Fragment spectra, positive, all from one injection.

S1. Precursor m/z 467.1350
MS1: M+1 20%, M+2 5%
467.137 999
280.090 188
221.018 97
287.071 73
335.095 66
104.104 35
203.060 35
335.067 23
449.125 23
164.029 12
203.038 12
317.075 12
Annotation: Neutral losses: H2O to 449.125, C5H8O4 to 335.095, C6H12O6 to 287.071. Ranked ion formulas (unconfirmed): C26H19N4O5+ (score 0.11, explains 95%). Retention time: 6.2 min.

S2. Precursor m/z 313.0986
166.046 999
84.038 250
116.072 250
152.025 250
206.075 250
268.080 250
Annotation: Likely formula C11H18N2O7 ([M+Na]+, ion C11H18N2NaO7+). Class: Carboxylic acids and derivatives. Another ion of the same compound would help confirm this. Retention time: 6.3 min.
Assigned peaks: 268.080 C10H15NNaO6+ (CH3NO lost); 166.046 C6H9NNaO3+

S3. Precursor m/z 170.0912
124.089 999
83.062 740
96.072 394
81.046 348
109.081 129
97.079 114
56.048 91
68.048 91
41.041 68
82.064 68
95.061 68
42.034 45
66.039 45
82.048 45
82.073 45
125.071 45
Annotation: The ion is C7H12N3O2+. This scan alone may not settle the call. Much of the strong signal is not assigned to this ion. Retention time: 6.3 min.

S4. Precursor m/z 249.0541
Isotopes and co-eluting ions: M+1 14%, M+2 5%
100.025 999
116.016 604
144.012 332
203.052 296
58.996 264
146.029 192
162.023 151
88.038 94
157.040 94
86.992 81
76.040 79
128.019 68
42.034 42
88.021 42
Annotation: By mass alone: 88.038 C3H6NO2+, 76.040 C2H6NO2+. Retention time: 6.2 min.

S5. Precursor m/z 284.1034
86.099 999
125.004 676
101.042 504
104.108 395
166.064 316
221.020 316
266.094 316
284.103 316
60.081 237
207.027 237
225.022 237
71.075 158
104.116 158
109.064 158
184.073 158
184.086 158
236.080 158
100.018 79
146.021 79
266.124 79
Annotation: Neutral losses: H2O to 266.094. By mass alone: 104.108 C5H14NO+, 60.081 C3H10N+. Retention time: 6.3 min.

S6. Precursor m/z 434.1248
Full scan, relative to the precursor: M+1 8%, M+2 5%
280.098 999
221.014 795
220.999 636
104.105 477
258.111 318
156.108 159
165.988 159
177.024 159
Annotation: Best ion formula, uncertain: C15H25NNaO12+. Another ion of the same compound would help confirm this. Retention time: 6.2 min.
Assigned peaks: 280.098 C8H19NNaO8+; 221.014 C3H9O11+

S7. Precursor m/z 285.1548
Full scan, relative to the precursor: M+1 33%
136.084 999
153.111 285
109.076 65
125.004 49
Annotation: Neutral losses: C5H8O4 to 153.111. By mass alone: 109.076 C6H9N2+. Retention time: 6.3 min.

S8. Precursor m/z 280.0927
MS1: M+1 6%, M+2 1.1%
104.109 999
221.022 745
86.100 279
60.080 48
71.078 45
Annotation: The ion is C8H20NNaO6P+. Another ion of the same compound would help confirm this. Much of the strong signal is not assigned to this ion. Retention time: 6.2 min.

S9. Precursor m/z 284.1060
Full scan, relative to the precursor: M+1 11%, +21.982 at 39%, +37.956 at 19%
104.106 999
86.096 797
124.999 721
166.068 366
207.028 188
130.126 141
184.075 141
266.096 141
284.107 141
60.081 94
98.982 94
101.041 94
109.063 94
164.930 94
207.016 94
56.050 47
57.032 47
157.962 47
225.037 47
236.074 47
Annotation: Neutral losses: H2O to 266.096. Ranked ion formulas (unconfirmed): C12H18N3O3S+ (score 0.76, explains 72%). Top candidate: [M+H]+ of C12H17N3O3S. Assuming C12H18N3O3S+: fragments: 266.096 C12H16N3O2S+, 166.068 C9H12NS+, 124.999 C4HN2O3+, 104.106 C5H14NO+, 101.041 C5H9S+, 86.096 C5H12N+, 60.081 C3H10N+, 56.050 C3H6N+. Retention time: 6.2 min.

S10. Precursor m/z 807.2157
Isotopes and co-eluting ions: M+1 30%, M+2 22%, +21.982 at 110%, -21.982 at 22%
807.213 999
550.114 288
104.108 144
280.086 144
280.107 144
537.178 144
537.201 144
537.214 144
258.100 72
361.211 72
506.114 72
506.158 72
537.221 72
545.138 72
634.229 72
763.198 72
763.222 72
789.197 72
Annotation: Neutral losses: CO2 to 763.222. By mass alone: 104.108 C5H14NO+. Retention time: 6.3 min.

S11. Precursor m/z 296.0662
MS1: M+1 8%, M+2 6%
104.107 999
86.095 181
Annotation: Likely Glycero-3-phosphocholine, C[N+](C)(C)CCOP(=O)([O-])OCC(O)CO (C8H20NO6P, [M+K]+). Retention time: 6.2 min.
Structure candidates for C8H20NO6P [M+K]+, most likely first: Glycero-3-phosphocholine, C[N+](C)(C)CCOP(=O)([O-])OCC(O)CO, p=85%; something else, p=15%
Assigned peaks: 104.107 C5H14NO+ choline; 86.095 C5H12N+

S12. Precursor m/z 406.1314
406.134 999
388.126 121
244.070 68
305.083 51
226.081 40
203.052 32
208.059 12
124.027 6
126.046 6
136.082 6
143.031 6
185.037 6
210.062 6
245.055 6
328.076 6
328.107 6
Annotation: The ion is C14H25NNaO11+. This scan alone may not settle the call. Retention time: 6.2 min.
Assigned peaks: 406.134 precursor; 305.083 C10H18NaO9+; 210.062 C6H12NO7+; 203.052 C6H12NaO6+; 143.031 C4H8NaO4+

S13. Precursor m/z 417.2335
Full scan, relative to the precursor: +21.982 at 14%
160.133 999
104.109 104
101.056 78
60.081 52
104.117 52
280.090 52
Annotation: By mass alone: 104.117 C4H14N3+, 60.081 C3H10N+. Retention time: 6.2 min.

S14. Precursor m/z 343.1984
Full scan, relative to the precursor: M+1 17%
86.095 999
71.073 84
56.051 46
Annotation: By mass alone: 86.095 C5H12N+. Ranked ion formulas (unconfirmed): C20H27N2O3+ (score 0.08, explains 81%). Retention time: 6.2 min.

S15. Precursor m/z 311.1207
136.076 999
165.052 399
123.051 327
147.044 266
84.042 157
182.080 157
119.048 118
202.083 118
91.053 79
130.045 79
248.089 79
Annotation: Likely Glutamyltyrosine, NC(CCC(=O)NC(Cc1ccc(O)cc1)C(=O)O)C(=O)O (C14H18N2O6, [M+H]+). Class: Carboxylic acids and derivatives. Retention time: 6.3 min.
Structure candidates for C14H18N2O6 [M+H]+, most likely first: Glutamyltyrosine, NC(CCC(=O)NC(Cc1ccc(O)cc1)C(=O)O)C(=O)O, p=86%; something else, p=14%
Assigned peaks: 248.089 C13H14NO4+ (CH5NO2 lost); 182.080 C9H12NO3+ (*NC(Cc1ccc(O)cc1)C(=O)O); 165.052 C4H9N2O5+; 147.044 C9H7O2+; 136.076 C8H10NO+ tyrosine immonium; 119.048 C8H7O+; 91.053 C7H7+ benzyl/tropylium

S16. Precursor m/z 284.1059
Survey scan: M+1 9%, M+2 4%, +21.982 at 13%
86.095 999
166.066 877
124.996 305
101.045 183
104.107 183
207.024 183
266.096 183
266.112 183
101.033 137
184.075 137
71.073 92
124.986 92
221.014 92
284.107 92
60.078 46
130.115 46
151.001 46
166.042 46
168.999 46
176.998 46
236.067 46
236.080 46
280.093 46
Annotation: Neutral losses: H2O to 266.096. By mass alone: 104.107 C5H14NO+, 101.033 C3H5N2O2+, 86.095 C5H12N+. Retention time: 6.2 min.

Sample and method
Organism or sample type: Homo sapiens
Acquired on: ABI Sciex 6600 TripleTOF
Run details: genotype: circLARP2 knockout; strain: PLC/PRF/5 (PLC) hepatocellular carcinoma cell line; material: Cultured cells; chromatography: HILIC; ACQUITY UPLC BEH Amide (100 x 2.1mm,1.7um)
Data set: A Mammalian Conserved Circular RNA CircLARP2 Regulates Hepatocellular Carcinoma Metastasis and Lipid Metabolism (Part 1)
